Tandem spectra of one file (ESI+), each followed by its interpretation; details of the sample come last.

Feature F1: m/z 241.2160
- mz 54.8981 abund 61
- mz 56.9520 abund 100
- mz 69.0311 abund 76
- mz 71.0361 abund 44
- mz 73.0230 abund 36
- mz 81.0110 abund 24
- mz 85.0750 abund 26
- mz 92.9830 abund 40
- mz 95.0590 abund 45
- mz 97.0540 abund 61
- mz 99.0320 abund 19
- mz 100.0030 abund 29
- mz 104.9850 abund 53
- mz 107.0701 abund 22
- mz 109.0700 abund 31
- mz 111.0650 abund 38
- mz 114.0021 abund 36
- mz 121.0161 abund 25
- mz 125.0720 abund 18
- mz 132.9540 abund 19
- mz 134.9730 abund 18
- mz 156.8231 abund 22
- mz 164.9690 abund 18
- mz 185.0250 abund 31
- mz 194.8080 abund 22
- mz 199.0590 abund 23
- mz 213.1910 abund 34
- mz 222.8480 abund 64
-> Not annotated. Elutes at 3245 s.

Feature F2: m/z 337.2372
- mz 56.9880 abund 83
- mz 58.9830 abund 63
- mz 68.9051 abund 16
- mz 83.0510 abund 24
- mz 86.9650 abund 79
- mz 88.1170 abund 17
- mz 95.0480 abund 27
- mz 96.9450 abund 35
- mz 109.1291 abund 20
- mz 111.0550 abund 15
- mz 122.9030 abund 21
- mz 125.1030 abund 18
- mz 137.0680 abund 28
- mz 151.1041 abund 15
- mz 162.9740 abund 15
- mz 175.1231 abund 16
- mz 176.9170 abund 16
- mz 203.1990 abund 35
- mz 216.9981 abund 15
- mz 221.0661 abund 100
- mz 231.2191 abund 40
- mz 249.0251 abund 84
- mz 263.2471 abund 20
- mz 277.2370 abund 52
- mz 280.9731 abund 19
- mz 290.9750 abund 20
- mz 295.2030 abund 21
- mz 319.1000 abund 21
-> Best ion formula, uncertain: C20H33O4+. Much of the strong signal is not assigned to this ion. Elutes at 3245 s.

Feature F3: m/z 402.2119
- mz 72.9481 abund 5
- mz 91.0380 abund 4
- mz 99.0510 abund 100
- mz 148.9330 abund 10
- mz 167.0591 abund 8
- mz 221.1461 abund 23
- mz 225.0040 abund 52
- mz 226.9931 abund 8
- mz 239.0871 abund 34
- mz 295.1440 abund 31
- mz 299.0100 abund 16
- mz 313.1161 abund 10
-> Reads as siloxane background ion. A better scan would help confirm this. Elutes at 3245 s.

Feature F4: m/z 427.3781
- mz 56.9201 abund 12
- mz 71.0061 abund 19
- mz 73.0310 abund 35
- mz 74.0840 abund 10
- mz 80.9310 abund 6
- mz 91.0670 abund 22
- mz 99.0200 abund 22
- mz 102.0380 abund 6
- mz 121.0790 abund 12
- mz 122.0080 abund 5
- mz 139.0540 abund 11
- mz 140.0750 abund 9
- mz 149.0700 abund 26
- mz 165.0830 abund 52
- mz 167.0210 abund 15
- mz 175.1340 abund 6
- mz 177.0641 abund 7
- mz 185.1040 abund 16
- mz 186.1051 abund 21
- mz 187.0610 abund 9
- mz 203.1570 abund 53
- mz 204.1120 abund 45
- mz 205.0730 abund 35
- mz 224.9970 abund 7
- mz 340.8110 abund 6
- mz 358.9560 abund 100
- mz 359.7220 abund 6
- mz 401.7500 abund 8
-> Ion formula C26H51O4+; adduct and structure open. A better scan would help confirm this. Much of the strong signal is not assigned to this ion. Elutes at 3245 s.

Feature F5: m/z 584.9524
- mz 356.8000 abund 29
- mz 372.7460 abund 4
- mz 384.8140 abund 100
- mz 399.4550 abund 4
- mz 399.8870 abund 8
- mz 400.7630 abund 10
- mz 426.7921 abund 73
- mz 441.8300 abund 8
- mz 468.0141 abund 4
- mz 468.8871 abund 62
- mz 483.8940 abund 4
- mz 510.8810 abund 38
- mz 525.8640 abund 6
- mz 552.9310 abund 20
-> Reads as inorganic or metal-containing ion. Elutes at 3246 s.

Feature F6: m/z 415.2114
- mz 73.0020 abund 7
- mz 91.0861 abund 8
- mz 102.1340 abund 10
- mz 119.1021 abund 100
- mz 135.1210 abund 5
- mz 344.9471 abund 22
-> Best ion formula, uncertain: C24H31O6+. A better scan would help confirm this. Much of the strong signal is not assigned to this ion. Elutes at 3246 s.

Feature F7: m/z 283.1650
- mz 54.9221 abund 10
- mz 88.0630 abund 37
- mz 142.0500 abund 100 (C6H8NO3+)
-> Best ion formula, uncertain: C14H23N2O4+. A better scan would help confirm this. Elutes at 3246 s.
Chance of each structure for C7H11NO2 [2M+H]+: 24% 1-morpholin-4-ylprop-2-en-1-one, C=CC(=O)N1CCOCC1; 76% none of these

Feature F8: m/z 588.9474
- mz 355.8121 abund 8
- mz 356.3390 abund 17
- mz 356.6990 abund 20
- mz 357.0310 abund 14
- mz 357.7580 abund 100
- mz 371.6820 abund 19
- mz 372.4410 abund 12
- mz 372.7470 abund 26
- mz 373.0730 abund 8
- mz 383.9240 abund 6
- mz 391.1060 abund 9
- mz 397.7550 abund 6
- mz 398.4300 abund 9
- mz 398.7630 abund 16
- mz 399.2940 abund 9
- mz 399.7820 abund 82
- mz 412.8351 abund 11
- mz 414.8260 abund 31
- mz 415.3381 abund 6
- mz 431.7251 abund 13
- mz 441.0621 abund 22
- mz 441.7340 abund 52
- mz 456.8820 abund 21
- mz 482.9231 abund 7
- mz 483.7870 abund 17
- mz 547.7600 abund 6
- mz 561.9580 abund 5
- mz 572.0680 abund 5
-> Reads as inorganic or metal-containing ion. Elutes at 3246 s.

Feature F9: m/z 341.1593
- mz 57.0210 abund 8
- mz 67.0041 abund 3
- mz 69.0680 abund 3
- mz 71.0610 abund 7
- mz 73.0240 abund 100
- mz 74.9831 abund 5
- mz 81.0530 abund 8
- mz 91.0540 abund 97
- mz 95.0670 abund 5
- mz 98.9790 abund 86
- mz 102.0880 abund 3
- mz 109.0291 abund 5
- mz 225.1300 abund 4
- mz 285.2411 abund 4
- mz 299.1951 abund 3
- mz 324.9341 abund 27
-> Best ion formula, uncertain: C17H25O7+. Another ion of the same compound would help confirm this. Much of the strong signal is not assigned to this ion. Elutes at 3246 s.

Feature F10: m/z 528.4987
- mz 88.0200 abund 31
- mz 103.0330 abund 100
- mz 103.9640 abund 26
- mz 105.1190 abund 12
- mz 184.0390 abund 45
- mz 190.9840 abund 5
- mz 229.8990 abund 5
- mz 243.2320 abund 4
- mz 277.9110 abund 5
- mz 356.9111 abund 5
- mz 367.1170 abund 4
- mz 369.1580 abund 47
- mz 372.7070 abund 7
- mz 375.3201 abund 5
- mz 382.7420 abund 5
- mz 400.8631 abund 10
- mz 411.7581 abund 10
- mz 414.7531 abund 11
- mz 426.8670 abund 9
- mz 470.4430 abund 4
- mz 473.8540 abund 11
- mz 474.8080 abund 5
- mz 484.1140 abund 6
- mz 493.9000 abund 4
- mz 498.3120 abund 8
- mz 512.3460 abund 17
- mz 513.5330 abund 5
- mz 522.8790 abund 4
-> Best ion formula, uncertain: C32H66NO4+. Much of the strong signal is not assigned to this ion. Elutes at 3246 s.

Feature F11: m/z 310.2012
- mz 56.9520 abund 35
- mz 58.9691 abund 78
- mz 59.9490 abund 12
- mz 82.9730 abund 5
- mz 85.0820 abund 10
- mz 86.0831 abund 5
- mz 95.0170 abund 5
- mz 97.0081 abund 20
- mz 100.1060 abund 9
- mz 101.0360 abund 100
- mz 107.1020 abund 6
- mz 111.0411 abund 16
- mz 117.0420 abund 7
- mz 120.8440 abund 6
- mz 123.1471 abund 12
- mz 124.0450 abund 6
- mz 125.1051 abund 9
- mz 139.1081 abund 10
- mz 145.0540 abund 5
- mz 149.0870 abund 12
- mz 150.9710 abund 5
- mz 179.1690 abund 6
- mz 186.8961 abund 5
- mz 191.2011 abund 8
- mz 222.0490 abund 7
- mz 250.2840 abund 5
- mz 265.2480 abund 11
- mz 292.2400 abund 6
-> Best ion formula, uncertain: C17H28NO4+. Much of the strong signal is not assigned to this ion. Elutes at 3246 s.

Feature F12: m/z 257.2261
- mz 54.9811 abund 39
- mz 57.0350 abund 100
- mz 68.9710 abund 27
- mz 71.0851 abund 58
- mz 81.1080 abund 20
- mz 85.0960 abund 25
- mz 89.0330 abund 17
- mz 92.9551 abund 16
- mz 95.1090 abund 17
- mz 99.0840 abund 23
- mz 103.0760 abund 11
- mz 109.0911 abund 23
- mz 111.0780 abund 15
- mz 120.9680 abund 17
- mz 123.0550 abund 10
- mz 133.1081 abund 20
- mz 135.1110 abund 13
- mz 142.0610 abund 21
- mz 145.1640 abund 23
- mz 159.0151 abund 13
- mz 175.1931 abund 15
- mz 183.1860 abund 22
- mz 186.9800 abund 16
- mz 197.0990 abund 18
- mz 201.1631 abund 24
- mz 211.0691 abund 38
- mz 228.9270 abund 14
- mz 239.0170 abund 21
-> Precursor loses C4H8 to 201.1631. Elutes at 3246 s.

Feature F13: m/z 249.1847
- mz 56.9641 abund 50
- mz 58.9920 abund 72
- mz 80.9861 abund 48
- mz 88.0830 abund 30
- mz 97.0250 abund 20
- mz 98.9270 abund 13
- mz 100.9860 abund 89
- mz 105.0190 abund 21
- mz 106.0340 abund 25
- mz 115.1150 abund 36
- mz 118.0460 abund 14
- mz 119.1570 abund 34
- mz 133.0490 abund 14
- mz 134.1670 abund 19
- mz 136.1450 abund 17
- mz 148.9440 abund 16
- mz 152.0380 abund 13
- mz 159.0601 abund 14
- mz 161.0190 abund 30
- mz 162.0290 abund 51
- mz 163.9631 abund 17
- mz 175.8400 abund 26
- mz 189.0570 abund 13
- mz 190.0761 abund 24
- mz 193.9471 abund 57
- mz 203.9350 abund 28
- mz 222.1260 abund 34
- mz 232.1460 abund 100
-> Best ion formula, uncertain: C16H25O2+. Much of the strong signal is not assigned to this ion. Elutes at 3246 s.

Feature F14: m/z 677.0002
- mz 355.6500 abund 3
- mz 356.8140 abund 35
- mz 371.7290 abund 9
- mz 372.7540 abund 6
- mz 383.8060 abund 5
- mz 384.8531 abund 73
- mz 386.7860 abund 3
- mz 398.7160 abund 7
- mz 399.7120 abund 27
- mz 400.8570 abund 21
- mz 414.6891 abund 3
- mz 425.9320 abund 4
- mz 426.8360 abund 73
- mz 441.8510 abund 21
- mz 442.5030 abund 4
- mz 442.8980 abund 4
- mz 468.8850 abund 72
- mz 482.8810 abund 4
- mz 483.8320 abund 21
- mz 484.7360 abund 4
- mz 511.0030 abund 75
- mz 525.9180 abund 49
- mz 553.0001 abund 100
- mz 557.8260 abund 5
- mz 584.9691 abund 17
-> Reads as inorganic or metal-containing ion. Elutes at 3247 s.

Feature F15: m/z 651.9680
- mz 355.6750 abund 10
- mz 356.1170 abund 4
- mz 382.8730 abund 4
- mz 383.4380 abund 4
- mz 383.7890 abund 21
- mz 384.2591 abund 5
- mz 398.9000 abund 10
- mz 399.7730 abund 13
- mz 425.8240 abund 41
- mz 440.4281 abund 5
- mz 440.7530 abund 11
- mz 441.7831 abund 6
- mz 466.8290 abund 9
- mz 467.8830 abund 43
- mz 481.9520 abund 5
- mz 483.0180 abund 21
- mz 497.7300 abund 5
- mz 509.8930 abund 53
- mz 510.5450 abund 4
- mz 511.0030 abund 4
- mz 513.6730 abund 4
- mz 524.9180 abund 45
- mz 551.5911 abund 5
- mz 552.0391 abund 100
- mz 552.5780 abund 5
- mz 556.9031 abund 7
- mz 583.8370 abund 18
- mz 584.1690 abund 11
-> Reads as inorganic or metal-containing ion. Elutes at 3247 s.

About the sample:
Organism or sample type: Homo sapiens
Mass spectrometer: Orbitrap Eclipse
Material: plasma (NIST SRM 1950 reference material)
Method: MS/MS in quadrupole linear ion trap
Project: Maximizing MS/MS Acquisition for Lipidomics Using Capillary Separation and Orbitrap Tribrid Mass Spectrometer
Keywords: lipidomics, nanoLC, tribrid instrument
Repository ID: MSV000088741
